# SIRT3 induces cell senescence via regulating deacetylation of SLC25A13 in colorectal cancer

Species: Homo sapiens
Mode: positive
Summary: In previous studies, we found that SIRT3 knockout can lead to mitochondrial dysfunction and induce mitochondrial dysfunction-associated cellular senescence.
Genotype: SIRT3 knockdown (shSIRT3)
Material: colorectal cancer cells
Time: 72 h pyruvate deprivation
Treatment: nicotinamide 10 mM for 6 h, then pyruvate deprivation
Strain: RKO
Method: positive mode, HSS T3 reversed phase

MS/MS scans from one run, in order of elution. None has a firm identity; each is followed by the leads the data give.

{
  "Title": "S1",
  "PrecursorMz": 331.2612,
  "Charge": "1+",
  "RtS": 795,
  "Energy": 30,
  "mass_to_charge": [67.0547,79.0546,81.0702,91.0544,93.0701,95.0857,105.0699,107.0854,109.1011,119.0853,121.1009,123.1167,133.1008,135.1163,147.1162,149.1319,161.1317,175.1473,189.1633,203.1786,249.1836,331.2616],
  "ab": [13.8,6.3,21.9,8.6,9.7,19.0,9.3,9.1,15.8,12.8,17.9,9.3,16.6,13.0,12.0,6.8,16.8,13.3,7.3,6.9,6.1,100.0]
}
A weak lead: FA 22:4;O, C22H36O3, [M+H-H2O]+.
Peak assignments: 67.0547 = C5H7+; 79.0546 = C6H7+; 81.0702 = C6H9+; 91.0544 = C7H7+; 93.0701 = C7H9+; 95.0857 = C7H11+; 105.0699 = C8H9+; 107.0854 = C8H11+; 109.1011 = C8H13+; 119.0853 = C9H11+; 121.1009 = C9H13+; 123.1167 = C9H15+; 133.1008 = C10H13+; 135.1163 = C10H15+; 147.1162 = C11H15+; 149.1319 = C11H17+; 161.1317 = C12H17+; 175.1473 = C13H19+; 189.1633 = C14H21+; 203.1786 = C15H23+; 249.1836 = C16H25O2+; 331.2616 = precursor

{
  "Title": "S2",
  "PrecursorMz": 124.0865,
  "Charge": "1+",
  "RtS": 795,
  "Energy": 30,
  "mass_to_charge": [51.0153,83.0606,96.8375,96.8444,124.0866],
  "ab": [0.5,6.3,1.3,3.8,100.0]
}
Ion formula C6H10N3+; adduct and structure open. This scan alone may not settle the call.
Peak assignments: 83.0606 = C4H7N2+; 124.0866 = precursor

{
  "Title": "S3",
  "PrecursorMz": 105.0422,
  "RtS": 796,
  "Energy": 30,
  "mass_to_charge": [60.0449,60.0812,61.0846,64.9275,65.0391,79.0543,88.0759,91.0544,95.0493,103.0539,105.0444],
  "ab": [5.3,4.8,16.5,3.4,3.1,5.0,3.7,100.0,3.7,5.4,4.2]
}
Best ion formula, uncertain: C4H6N2Na+. Another ion of the same compound would help confirm this.

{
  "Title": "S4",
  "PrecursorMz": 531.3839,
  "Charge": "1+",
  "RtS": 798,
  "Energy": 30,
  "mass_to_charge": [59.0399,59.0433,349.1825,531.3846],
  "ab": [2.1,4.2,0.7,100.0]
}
Ion formula C27H56NaO8+; adduct and structure open. Another ion of the same compound would help confirm this.

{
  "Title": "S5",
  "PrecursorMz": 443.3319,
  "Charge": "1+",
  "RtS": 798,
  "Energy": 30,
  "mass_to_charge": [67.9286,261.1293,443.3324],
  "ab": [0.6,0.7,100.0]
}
Ion formula C23H48NaO6+; adduct and structure open. Another ion of the same compound would help confirm this.

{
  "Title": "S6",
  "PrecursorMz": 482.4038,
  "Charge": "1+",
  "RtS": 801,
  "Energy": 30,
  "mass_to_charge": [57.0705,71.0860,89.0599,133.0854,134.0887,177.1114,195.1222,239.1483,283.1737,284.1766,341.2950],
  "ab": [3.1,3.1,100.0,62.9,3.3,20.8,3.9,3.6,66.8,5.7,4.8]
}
C25H56NO7+; most likely C25H52O7 as [M+NH4]+. No structure assigned. Likely class: Organooxygen compounds.
Peak assignments: 283.1737 = C12H27O7+
Chance of each structure for C25H52O7 [M+NH4]+: CCCCCCCCCCCCCOCCOCCOCCOCCOCCOCCO, p=27%; CCCCCCCCCCCC(C)OCCOCCOCCOCCOCCOCCO (in silico), p=8%; other, p=65%

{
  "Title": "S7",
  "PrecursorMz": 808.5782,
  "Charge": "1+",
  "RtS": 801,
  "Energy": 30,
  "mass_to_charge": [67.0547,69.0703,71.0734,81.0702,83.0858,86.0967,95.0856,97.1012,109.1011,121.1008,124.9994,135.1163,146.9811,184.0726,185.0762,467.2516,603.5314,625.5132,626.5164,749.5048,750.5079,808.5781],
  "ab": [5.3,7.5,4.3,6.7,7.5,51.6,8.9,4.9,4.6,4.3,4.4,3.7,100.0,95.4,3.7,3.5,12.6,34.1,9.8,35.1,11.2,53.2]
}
Best ion formula, uncertain: C44H84NNaO8P+. Likely class: Glycerophospholipids.
Peak assignments: 67.0547 = C5H7+; 69.0703 = C5H9+; 81.0702 = C6H9+; 83.0858 = C6H11+; 86.0967 = C5H12N+; 95.0856 = C7H11+; 97.1012 = C7H13+; 109.1011 = C8H13+; 121.1008 = C9H13+; 146.9811 = C2H5NaO4P+; 603.5314 = C37H72NaO4+; 808.5781 = precursor

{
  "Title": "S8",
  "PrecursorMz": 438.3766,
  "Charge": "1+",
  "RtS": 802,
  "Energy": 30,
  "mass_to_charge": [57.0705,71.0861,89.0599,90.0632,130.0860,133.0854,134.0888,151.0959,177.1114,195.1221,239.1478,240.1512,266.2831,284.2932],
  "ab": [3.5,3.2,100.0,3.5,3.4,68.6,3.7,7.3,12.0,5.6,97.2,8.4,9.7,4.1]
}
C23H52NO6+; most likely C23H48O6 as [M+NH4]+. No structure assigned. Likely class: Organooxygen compounds.
Peak assignments: 151.0959 = C6H15O4+; 195.1221 = C8H19O5+; 239.1478 = C10H23O6+
Chance of each structure for C23H48O6 [M+NH4]+: 2-[2-[2-[2-(2-tridecoxyethoxy)ethoxy]ethoxy]ethoxy]ethanol, CCCCCCCCCCCCCOCCOCCOCCOCCOCCO, p=20%; CCCCCCCCCCCC(C)OCCOCCOCCOCCOCCO (in silico), p=11%; other, p=69%

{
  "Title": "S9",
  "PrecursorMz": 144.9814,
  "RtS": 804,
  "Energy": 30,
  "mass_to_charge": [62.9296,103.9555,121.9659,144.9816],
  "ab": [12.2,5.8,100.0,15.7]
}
Likely inorganic or metal-containing ion.

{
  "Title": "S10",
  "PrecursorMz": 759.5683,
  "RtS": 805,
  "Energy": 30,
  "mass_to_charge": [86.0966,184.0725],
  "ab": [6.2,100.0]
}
A weak lead: PC 34:2, C42H80NO8P, [M+H]+. What was isolated is the M+1 isotope of that ion.

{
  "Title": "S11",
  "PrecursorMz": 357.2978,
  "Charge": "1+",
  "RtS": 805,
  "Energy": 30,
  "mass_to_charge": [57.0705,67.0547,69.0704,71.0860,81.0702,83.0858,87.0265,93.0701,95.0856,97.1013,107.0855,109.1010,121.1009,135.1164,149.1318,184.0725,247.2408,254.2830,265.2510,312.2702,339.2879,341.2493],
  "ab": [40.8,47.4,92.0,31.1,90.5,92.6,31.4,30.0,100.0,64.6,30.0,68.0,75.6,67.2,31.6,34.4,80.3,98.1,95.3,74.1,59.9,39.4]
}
Precursor loses H2O to 339.2879. Fragments with one fitting formula: 149.1318 C11H17+, 135.1164 C10H15+, 121.1009 C9H13+, 109.1010 C8H13+, 107.0855 C8H11+, 97.1013 C7H13+, 95.0856 C7H11+, 93.0701 C7H9+, 83.0858 C6H11+, 81.0702 C6H9+, 71.0860 C5H11+, 69.0704 C5H9+, 67.0547 C5H7+. No confident formula. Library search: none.

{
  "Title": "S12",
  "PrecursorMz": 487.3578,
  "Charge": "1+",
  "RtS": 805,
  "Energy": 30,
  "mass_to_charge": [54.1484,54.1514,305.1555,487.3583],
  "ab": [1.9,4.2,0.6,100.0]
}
Best ion formula, uncertain: C25H52NaO7+. Another ion of the same compound would help confirm this.

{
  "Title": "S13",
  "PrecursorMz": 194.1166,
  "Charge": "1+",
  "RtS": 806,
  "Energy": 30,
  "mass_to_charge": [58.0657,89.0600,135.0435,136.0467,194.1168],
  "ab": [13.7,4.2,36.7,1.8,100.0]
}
[M]+ of C11H16NO2; a weak lead is (4-carboxyphenyl)methyl-trimethylazanium, C[N+](C)(C)Cc1ccc(C(=O)O)cc1 or something close to it.
Peak assignments: 58.0657 = C3H8N+; 135.0435 = C8H7O2+; 194.1168 = precursor
Chance of each structure for C11H16NO2 [M]+: (4-carboxyphenyl)methyl-trimethylazanium, C[N+](C)(C)Cc1ccc(C(=O)O)cc1, p=35%; (3-carboxyphenyl)methyl-trimethylazanium, C[N+](C)(C)Cc1cccc(C(=O)O)c1, p=6%; other, p=59%

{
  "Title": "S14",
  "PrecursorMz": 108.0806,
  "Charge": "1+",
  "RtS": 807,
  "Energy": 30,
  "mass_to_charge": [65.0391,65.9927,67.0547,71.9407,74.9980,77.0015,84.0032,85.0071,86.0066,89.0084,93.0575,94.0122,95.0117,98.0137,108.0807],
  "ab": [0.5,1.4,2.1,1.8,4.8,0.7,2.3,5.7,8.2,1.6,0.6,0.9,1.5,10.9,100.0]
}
Ion formula C7H10N+; adduct and structure open. This scan alone may not settle the call.

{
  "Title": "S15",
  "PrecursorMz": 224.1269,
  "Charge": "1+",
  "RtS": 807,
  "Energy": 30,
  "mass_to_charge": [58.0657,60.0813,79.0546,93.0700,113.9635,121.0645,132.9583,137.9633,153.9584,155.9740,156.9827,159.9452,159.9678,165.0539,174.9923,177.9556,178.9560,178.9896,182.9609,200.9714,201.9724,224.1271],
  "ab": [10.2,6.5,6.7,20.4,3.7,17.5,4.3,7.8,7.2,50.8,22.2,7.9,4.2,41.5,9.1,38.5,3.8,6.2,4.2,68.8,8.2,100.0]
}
Ion formula C12H18NO3+; adduct and structure open. This scan alone may not settle the call.
